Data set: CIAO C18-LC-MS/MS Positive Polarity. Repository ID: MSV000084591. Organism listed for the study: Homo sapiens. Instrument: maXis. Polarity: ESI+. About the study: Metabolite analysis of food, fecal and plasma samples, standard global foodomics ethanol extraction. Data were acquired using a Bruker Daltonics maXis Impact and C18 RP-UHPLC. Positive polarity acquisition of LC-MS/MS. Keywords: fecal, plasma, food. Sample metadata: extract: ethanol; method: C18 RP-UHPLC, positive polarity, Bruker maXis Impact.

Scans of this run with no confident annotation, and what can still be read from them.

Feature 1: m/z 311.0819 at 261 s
92.0508:21[C6H6N+ (piece *c1ccc(N)cc1)] 93.0562:2 99.0567:1 108.0456:41[C6H6NO+] 109.0486:3 110.0604:2 126.0671:2 127.0515:4 141.0539:5 154.0620:11[C6H8N3O2+ (piece *Nc1cc(OC)nc(OC)n1)] 155.0696:7 156.0126:32[C6H6NO2S+ (piece *S(=O)(=O)c1ccc(N)cc1)] 156.0779:100[C6H10N3O2+ (piece *Nc1cc(OC)nc(OC)n1)] 157.0148:2 157.0496:2 157.0809:7 158.0086:1 173.0600:11 218.0240:9[C6H8N3O4S+ (piece *S(=O)(=O)Nc1cc(OC)nc(OC)n1)] 230.0809:4 245.1041:11[C12H13N4O2+ (loss of H2O2S)] 311.0814:13[precursor]
Annotation?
[M+H]+ of C12H14N4O4S, probably Sulfadimethoxine, COc1cc(NS(=O)(=O)c2ccc(N)cc2)nc(OC)n1. (p = 0.79).
Candidates for C12H14N4O4S [M+H]+, with the chance of each: Sulfadimethoxine, COc1cc(NS(=O)(=O)c2ccc(N)cc2)nc(OC)n1 (79%); sulphamoprine, COc1cc(OC)nc(NS(=O)(=O)c2ccc(N)cc2)n1 (9%); Sulfadoxine, COc1ncnc(NS(=O)(=O)c2ccc(N)cc2)c1OC (5%); something else (7%)

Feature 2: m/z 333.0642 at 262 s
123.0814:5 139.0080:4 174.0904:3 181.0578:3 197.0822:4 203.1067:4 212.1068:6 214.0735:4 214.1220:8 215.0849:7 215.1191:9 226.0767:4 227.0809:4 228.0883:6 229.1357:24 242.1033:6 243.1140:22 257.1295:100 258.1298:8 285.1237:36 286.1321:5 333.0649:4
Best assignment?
Composition C12H14N4NaO4S+; not identified further. This ion alone may not settle the call. Much of the strong signal is not assigned to this ion.

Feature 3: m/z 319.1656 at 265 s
106.0656:10[C7H8N+] 108.0821:10[C7H10N+] 119.0845:4 132.0823:7[C9H10N+] 134.0617:14[C8H8NO+] 135.0664:5 136.0751:10 148.0768:100[C9H10NO+] 149.0800:14 150.0927:6[C9H12NO+] 166.0871:74[C9H12NO2+] 167.0909:5 168.1018:4 176.0724:34[C10H10NO2+] 177.0762:5 178.0891:5 194.0819:44[C10H12NO3+] 194.1212:7 196.0964:5 229.1341:7[C14H17N2O+ (loss of C3H6O3)] 257.1280:5 258.1186:7
Identity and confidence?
C17H23N2O4+; most likely C17H22N2O4 as [M+H]+. No structure assigned. (p = 0.85)

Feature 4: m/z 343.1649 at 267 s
97.0648:9[C6H9O+] 122.0747:8[C8H10O+•] 123.0431:8 123.0814:15 133.1024:6[C10H13+] 137.0603:10 151.0759:6[C9H11O2+] 163.0766:10[C10H11O2+] 168.1005:9[C7H15NNaO2+] 181.0909:6[C13H11N+•] 183.0638:7[C7H12NaO4+] 189.0910:9[C10H14NaO2+] 197.0801:10 202.0839:21 209.0813:7 222.1122:6[C10H17NNaO3+] 243.0470:6 300.1547:6 315.1696:9[C16H24N2NaO3+ (loss of CO)] 325.1512:10 341.1613:6 343.1630:100
Best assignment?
Best ion formula, uncertain: C17H24N2NaO4+. This ion alone may not settle the call. (p = 0.63)

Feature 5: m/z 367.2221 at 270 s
91.0548:8[C7H7+] 95.0872:12[C7H11+] 110.0614:11[C6H8NO+] 110.1005:8 123.0422:18 123.0822:13 126.0908:19 128.0719:8[C6H10NO2+] 138.0925:29[C8H12NO+] 140.1099:9 146.0592:9 156.1025:17[C8H14NO2+] 163.0742:10 164.0738:11 179.0668:14[C5H11N2O5+] 182.0849:13[C12H10N2+•] 184.1347:100[C10H18NO2+] 196.0980:14[C10H14NO3+] 197.0815:11 209.0776:18 237.1115:9 365.1938:14
Identity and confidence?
C19H31N2O5+; most likely C19H30N2O5 as [M+H]+. No structure assigned. This scan alone may not settle the call. (p = 0.85)

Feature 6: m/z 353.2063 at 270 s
83.0869:4[C6H11+] 120.0831:2 123.0432:1 123.0833:3 126.0912:3 136.0768:31[C8H10NO+] 137.0813:2 159.0932:3 164.0719:100[C9H10NO2+] 165.0751:11 166.0855:2 180.1010:2 182.0818:14[C9H12NO3+] 183.0829:2 188.0729:8[C11H10NO2+] 193.1225:2 209.0783:2 223.0930:2 265.1411:3 275.1218:2 293.1379:3 351.1797:3
Best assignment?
Best ion formula, uncertain: C18H29N2O5+. (p = 0.71)

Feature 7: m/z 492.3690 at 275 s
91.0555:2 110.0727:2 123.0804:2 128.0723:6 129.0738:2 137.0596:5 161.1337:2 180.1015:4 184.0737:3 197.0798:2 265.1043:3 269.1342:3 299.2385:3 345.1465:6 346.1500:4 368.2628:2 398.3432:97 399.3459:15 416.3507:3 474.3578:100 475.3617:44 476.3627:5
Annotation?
Best ion formula, uncertain: C29H50NO5+. This scan alone may not settle the call.

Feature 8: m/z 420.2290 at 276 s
83.0863:2 123.0821:1 126.0931:4[C7H12NO+] 130.0654:1 137.0596:2 139.0066:1 166.0866:1 173.0592:1 178.0890:1 205.0872:2 217.0859:2 221.1100:2 235.1229:4 236.1331:3 277.1367:2 280.1172:1 295.1458:100[C18H19N2O2+] 296.1486:18 297.1512:3 417.3574:11 418.3631:4 420.2254:3
Identity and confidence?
Best ion formula, uncertain: C25H30N3O3+. This scan alone may not settle the call. (p = 0.69)

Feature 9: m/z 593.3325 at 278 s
166.0888:1 271.1457:2 285.1597:1 299.1765:1 325.1551:2 343.1665:53 344.1736:100 345.1780:27 346.1815:4 466.2331:3 467.2408:2 468.2496:27[C26H34N3O5+] 469.2553:20[C30H33N2O3+] 470.2621:10[C30H34N2O3+•] 471.2646:2 591.3170:9 593.3327:40[precursor]
Identity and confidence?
C33H45N4O6+; most likely C33H44N4O6 as [M+H]+. No structure assigned. Class: Tetrapyrroles and derivatives. (p = 0.88).
Candidates for C33H44N4O6 [M+H]+, with the chance of each: CCC1=C(C)C(=O)NC1CC1=NC(=Cc2[nH]c(CC3NC(=O)C(CC)C3C)c(C)c2CCC(=O)O)C(CCC(=O)O)=C1C (in silico) (12%); CCC=C(C)C(Cc1[nH]c(C=C2N=C(CC3NC(=O)C(C)=C3CC)C(C)=C2CCC(=O)O)c(CCC(=O)O)c1C)NC=O (4%); something else (84%)

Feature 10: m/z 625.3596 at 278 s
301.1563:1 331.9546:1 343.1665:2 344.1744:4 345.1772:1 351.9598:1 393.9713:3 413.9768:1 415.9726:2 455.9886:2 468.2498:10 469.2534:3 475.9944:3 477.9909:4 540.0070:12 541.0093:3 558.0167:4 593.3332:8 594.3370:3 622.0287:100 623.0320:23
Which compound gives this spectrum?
Composition C34H49N4O7+; not identified further. This scan alone may not settle the call. Much of the strong signal is not assigned to this ion.

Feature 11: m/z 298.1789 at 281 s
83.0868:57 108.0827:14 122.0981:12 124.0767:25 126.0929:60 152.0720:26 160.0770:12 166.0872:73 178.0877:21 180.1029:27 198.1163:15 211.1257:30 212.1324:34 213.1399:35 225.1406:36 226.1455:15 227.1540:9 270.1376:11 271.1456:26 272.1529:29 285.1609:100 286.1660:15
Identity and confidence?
Low-mass fragments fit 126.0929 C7H12NO+, 122.0981 C8H12N+, 108.0827 C7H10N+, 83.0868 C6H11+. Formula: undetermined. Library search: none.

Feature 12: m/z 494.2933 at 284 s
98.0980:1 123.0811:1 137.0593:1 139.0081:1 139.0751:1 180.1035:2 193.0862:2 195.1010:1 197.0784:2 207.1040:1 251.1322:1 267.1213:2 279.1590:1 295.1266:1 396.3265:43 397.3297:17 398.3382:3 414.3371:100[C27H44NO2+ (loss of SO3)] 415.3409:33 416.3420:4 474.3590:2 494.2956:10[precursor]
Best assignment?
C27H44NO5S+; most likely C27H43NO5S as [M+H]+. No structure assigned. (p = 0.81)

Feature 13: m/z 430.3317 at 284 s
107.0872:2[C8H11+] 120.0891:1 121.1029:2 123.0437:2 123.0847:1 128.0721:16[C6H10NO2+] 129.0754:1 133.1036:1 137.0613:1 140.1076:3[C8H14NO+] 147.1168:1[C11H15+] 157.1054:1 159.1201:1 161.1350:5 165.0928:1[C10H13O2+] 180.1028:2[C10H14NO2+] 197.0797:1 255.2121:4[C19H27+] 273.2218:4[C19H29O+] 274.2249:1 412.3231:1[C27H42NO2+ (loss of H2O)] 430.3318:100[precursor]
What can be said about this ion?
C27H44NO3+; most likely C27H43NO3 as [M+H]+. No structure assigned. (p = 0.80)

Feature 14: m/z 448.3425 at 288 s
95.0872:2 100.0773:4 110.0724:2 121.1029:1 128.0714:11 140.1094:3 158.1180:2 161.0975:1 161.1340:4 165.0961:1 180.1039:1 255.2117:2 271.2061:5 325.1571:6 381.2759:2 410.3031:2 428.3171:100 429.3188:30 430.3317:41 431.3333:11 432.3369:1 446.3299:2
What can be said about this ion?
Composition C27H46NO4+; not identified further.

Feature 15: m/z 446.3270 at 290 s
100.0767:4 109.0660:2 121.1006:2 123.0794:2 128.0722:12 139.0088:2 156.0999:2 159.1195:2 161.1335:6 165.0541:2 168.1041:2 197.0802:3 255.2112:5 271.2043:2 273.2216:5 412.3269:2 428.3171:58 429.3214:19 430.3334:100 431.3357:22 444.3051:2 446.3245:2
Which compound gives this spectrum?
Composition C27H44NO4+; not identified further.

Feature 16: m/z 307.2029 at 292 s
83.0871:5[C6H11+] 105.0719:2 108.0826:2 109.0891:3 110.0968:2 119.0872:3 122.0977:84[C8H12N+] 123.0805:3 123.1016:9 126.0928:11[C7H12NO+] 136.1132:5[C9H14N+] 139.0084:2 164.0736:1 164.1080:15[C10H14NO+] 165.0936:2 165.1107:2 180.1030:7[C10H14NO2+] 182.1191:100[C10H16NO2+] 183.1221:7 184.1251:1 247.1810:17[C15H23N2O+ (loss of C2H4O2)] 248.1849:2
Which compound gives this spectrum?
Best ion formula, uncertain: C17H27N2O3+. (p = 0.51)

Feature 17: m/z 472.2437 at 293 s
123.0433:14 126.0920:10[C7H12NO+] 180.1041:21[C10H14NO2+] 209.0797:17 241.1392:9 255.1229:11 267.1194:11 269.1290:22[C16H17N2O2+] 283.1185:10 284.1245:10[C12H18N3O5+] 287.1412:91[C16H19N2O3+] 288.1436:20 302.1434:19 329.1511:18[C18H21N2O4+] 330.1371:30[C18H20NO5+] 345.1488:19 347.1601:100 348.1653:18 412.2238:30[C23H30N3O4+ (loss of C2H4O2)] 413.2214:10 454.2375:11[C25H32N3O5+ (loss of H2O)] 472.2441:98[precursor]
Identity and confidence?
C25H34N3O6+; most likely C25H33N3O6 as [M+H]+. No structure assigned. Class: Tetrapyrroles and derivatives. (p = 0.88)

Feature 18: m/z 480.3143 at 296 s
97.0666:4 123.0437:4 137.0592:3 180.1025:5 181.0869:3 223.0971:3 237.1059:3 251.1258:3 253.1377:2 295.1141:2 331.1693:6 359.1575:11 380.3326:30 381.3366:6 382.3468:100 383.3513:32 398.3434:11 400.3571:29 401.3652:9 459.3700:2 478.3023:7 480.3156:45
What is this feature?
Best ion formula, uncertain: C27H46NO4S+. This scan alone may not settle the call.

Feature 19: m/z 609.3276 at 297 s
123.0439:3 124.0770:9[C7H10NO+] 164.0720:2 180.1033:100[C10H14NO2+] 181.1068:11 182.0832:2 197.0804:2 255.1210:2 267.1236:2 287.1405:4 301.1558:4 303.1711:43[C17H23N2O3+] 304.1736:8 317.1515:3 319.1652:4 347.1589:2 361.1776:2 484.2439:5 485.2534:1 486.2628:2 607.3010:2 609.3214:2
What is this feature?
C33H45N4O7+; most likely C33H44N4O7 as [M+H]+. No structure assigned. Class: Tetrapyrroles and derivatives. (p = 0.86).
Candidates for C33H44N4O7 [M+H]+, with the chance of each: CCC1=C(C)C(Cc2[nH]c(Cc3[nH]c(CC4NC(=O)C(C)=C4CCO)c(C)c3CCC(=O)O)c(CCC(=O)O)c2C)NC1=O (30%); CC=C1C(=O)NC(Cc2[nH]c(Cc3[nH]c(=CC4NC(=O)C(C)C4CC)c(=CO)c3CCC(=O)O)c(CCC(=O)O)c2C)C1C (4%); CCC1C(=O)NC(Cc2[nH]c(Cc3[nH]c(C=C4NC(=O)C(C)C4CC)c(C)c3CCC(=O)O)c(CCC(=O)O)c2C)C1=CO (4%); something else (62%)

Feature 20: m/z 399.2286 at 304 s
107.0505:28[C7H7O+] 108.0530:3 108.0821:26[C7H10N+] 109.0854:3 123.0431:2 123.0813:3 126.0936:5 137.0610:2 150.0919:20[C9H12NO+] 166.0877:4[C9H12NO2+] 167.0940:2 168.1030:100[C9H14NO2+] 169.1055:8 180.1026:2 208.0966:2 209.0806:3 214.1250:3 233.1634:5 272.1290:3 274.1446:12[C16H20NO3+] 275.1764:8[C16H23N2O2+] 293.1872:10[C16H25N2O3+]
Identity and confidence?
C23H31N2O4+; most likely C23H30N2O4 as [M+H]+. No structure assigned. (p = 0.83)

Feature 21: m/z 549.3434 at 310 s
122.0971:1 123.0432:2 126.0926:2 137.0597:1 166.0867:1 180.1041:1 197.0776:1 209.0798:1 227.1566:2 267.1215:1 285.1601:3 299.1768:43[C18H23N2O2+] 300.1844:100[C18H24N2O2+•] 301.1908:46[C13H25N4O4+] 302.1941:7 303.1689:1 424.2592:10 425.2665:18 426.2762:59[C25H36N3O3+] 427.2784:11 428.2809:1 549.3437:23[precursor]
What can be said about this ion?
C32H45N4O4+; most likely C32H44N4O4 as [M+H]+. No structure assigned. Class: Tetrapyrroles and derivatives. This scan alone may not settle the call. (p = 0.87)

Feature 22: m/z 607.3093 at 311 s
123.0421:9 137.0595:9 168.1052:9 180.1032:46[C10H14NO2+] 255.1203:8 287.1388:8 293.1840:7[C11H25N4O5+] 299.1426:18[C17H19N2O3+] 301.1564:100[C17H21N2O3+] 302.1606:14 303.1677:11[C12H23N4O5+] 305.1516:9[C16H21N2O4+] 315.0520:58 316.0544:11 317.1512:10[C17H21N2O4+] 406.2114:8 421.2353:7[C22H33N2O6+] 464.2184:43[C26H30N3O5+] 465.2238:46[C30H29N2O3+] 466.2287:15 589.3014:39 590.3052:11
What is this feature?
C33H43N4O7+; most likely C33H42N4O7 as [M+H]+. No structure assigned. Class: Tetrapyrroles and derivatives. This scan alone may not settle the call. (p = 0.85)
